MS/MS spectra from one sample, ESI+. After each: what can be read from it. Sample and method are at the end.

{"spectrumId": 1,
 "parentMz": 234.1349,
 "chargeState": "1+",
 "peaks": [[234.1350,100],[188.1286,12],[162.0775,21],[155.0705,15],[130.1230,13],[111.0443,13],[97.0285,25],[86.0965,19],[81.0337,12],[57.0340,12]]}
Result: Best ion formula, uncertain: C11H16N5O+. This ion alone may not settle the call. It comes off at 0.4 min.

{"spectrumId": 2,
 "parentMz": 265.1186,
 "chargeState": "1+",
 "peaks": [[265.1179,100,"C13H17N2O4+ (precursor)"],[246.1338,19],[200.1287,22],[152.0821,18],[142.0866,19,"C7H12NO2+"],[122.0715,37],[120.0810,13,"C8H10N+"],[86.0966,16,"C5H12N+"],[84.0809,20,"C5H10N+"],[70.0655,28,"C4H8N+"]]}
Result: Best ion formula, uncertain: C13H17N2O4+. It comes off at 0.4 min.

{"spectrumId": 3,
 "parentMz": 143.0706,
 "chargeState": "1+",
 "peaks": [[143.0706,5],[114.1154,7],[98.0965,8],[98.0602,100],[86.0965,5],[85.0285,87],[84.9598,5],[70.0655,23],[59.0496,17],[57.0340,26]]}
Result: By mass alone: 98.0602 C5H8NO+, 85.0285 C4H5O2+, 70.0655 C4H8N+, 59.0496 C3H7O+, 57.0340 C3H5O+. Commonly read as 70.0655 (proline immonium), though other structures fit. It comes off at 0.5 min.

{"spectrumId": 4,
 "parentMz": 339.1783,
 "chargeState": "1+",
 "peaks": [[188.1286,95,"C9H18NO3+"],[182.0817,30,"C9H12NO3+"],[160.1334,69,"C8H18NO2+"],[152.0569,46,"C5H6N5O+"],[136.0762,30,"C8H10NO+"],[98.0966,40,"C6H12N+"],[86.0966,100,"C5H12N+"],[84.0810,58,"C5H10N+"],[81.0337,29,"C5H5O+"],[70.0655,61,"C4H8N+"]]}
Result: Best ion formula, uncertain: C14H23N6O4+. It comes off at 0.5 min.
Candidates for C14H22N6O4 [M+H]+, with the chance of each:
CCC(C)C(N)C(=O)OCCOCn1cnc2c(=O)[nH]c(N)nc21 (23%)
CNC(C(=O)OCCOCn1cnc2c(=O)[nH]c(N)nc21)C(C)C (20%)
CC(C)CC(N)C(=O)OCCOCn1cnc2c(=O)[nH]c(N)nc21 (9%)
not listed (48%)

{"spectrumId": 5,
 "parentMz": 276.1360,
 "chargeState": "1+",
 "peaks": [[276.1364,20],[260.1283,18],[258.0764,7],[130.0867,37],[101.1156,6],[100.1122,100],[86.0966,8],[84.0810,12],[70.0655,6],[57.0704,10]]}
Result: Tentative formulas, best first: C12H23NO4P+, score 0.48. By mass alone: 130.0867 C6H12NO2+, 100.1122 C6H14N+, 86.0966 C5H12N+, 84.0810 C5H10N+, 70.0655 C4H8N+, 57.0704 C4H9+. It comes off at 0.5 min.

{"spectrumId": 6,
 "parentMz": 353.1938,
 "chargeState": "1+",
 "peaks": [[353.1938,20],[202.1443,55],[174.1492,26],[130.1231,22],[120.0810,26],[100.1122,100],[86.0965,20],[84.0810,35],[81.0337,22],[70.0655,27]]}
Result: By mass alone: 174.1492 C9H20NO2+, 130.1231 C7H16NO+, 120.0810 C8H10N+, 100.1122 C6H14N+, 86.0965 C5H12N+, 84.0810 C5H10N+, 81.0337 C5H5O+, 70.0655 C4H8N+. Commonly read as 120.0810 (phenylalanine immonium), 86.0965 (leucine or isoleucine immonium), 84.0810 (lysine or pipecolate immonium), though other structures fit. It comes off at 0.6 min.

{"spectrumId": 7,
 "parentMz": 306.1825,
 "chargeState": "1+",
 "peaks": [[306.1817,85,"C16H24N3O3+ (precursor)"],[288.1594,14],[211.1445,83,"C11H19N2O2+ (loss of C5H5NO)"],[183.1497,24,"C10H19N2O+"],[127.0869,34,"C6H11N2O+"],[123.0443,19,"C7H7O2+"],[98.0965,100,"C6H12N+"],[84.0809,27,"C5H10N+"],[81.0337,11,"C5H5O+"],[72.0811,66,"C4H10N+"]]}
Result: Best ion formula, uncertain: C16H24N3O3+. It comes off at 0.6 min.

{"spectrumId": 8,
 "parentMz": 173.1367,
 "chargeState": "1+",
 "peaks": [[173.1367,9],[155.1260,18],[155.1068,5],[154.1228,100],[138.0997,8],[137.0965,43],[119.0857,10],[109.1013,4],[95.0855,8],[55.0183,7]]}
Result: [M+H]+ of C9H17NO2, probably gabapentin, NCC1(CC(=O)O)CCCCC1. Class: Carboxylic acids and derivatives. What was isolated is the M+1 isotope of that ion. It comes off at 0.7 min.

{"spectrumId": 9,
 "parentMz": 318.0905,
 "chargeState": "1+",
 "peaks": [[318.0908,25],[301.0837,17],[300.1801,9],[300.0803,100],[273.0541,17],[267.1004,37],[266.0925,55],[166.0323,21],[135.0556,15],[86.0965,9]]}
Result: Tentative formulas, best first: C15H16N3O3S+, score 0.68. Top candidate: [M+H]+ of C15H15N3O3S. Assuming C15H16N3O3S+: assigned ions: 300.0803 C15H14N3O2S+, 266.0925 C15H12N3O2+, 166.0323 C8H8NOS+, 135.0556 C7H7N2O+. Losses from the precursor: H2O to 300.0803. It comes off at 1.2 min.

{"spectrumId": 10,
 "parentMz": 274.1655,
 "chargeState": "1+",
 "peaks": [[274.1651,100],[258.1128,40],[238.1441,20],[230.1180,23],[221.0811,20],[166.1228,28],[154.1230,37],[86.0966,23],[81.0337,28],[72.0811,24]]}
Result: Losses from the precursor: 2 H2O to 238.1441. By mass alone: 166.1228 C10H16NO+, 154.1230 C9H16NO+, 86.0966 C5H12N+, 81.0337 C5H5O+, 72.0811 C4H10N+. Commonly read as 86.0966 (leucine or isoleucine immonium), though other structures fit. It comes off at 1.3 min.

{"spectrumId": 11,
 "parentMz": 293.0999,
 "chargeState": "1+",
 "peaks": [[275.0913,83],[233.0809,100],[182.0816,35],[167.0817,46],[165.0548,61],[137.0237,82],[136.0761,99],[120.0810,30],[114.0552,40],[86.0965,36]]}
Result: By mass alone: 167.0817 C8H11N2O2+, 136.0761 C8H10NO+, 120.0810 C8H10N+, 114.0552 C5H8NO2+, 86.0965 C5H12N+. Commonly read as 136.0761 (tyrosine immonium), 120.0810 (phenylalanine immonium), 86.0965 (leucine or isoleucine immonium), though other structures fit. It comes off at 1.3 min.

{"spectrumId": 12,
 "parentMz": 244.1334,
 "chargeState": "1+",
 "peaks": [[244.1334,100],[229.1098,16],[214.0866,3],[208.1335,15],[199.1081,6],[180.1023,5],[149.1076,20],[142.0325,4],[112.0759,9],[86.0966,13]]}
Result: Best ion formula, uncertain: C15H18NO2+. It comes off at 1.3 min.

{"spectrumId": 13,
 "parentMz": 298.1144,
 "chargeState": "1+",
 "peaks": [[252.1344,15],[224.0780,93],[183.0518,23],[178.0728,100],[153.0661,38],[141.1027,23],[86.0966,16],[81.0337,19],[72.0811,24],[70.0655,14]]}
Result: Tentative formulas, best first: C11H16N5O5+, score 0.22. By mass alone: 153.0661 C7H9N2O2+, 141.1027 C7H13N2O+, 86.0966 C5H12N+, 81.0337 C5H5O+, 72.0811 C4H10N+, 70.0655 C4H8N+. Commonly read as 86.0966 (leucine or isoleucine immonium), though other structures fit. It comes off at 1.4 min.

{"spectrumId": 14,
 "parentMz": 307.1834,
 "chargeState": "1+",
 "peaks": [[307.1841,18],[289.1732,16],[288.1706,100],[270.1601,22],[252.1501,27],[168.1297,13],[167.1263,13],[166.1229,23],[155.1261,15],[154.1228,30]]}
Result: By mass alone: 166.1229 C10H16NO+, 154.1228 C9H16NO+. It comes off at 1.4 min.

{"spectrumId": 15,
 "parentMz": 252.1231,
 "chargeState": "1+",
 "peaks": [[252.1234,100,"C13H18NO4+ (precursor)"],[235.0603,30],[234.1131,28,"C13H16NO3+ (loss of H2O)"],[234.0763,22],[208.0834,72],[207.0658,34,"C11H11O4+ (loss of C2H7N)"],[206.1180,26,"C12H16NO2+ (loss of CH2O2)"],[206.0814,64,"C11H12NO3+ (loss of C2H6O)"],[86.0966,23,"C5H12N+"],[72.0812,63,"C4H10N+"]]}
Result: Likely formula C13H17NO4 ([M+H]+, ion C13H18NO4+). It comes off at 1.4 min.

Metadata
Organism: Homo sapiens
Instrument: Q Exactive
Preparation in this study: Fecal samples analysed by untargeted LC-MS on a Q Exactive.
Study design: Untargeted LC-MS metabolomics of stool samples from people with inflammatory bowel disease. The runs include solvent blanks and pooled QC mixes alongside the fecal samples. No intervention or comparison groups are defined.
Clinical group: inflammatory bowel disease
Material: feces
Study: IBD Stool Samples Metabolomics
Accession: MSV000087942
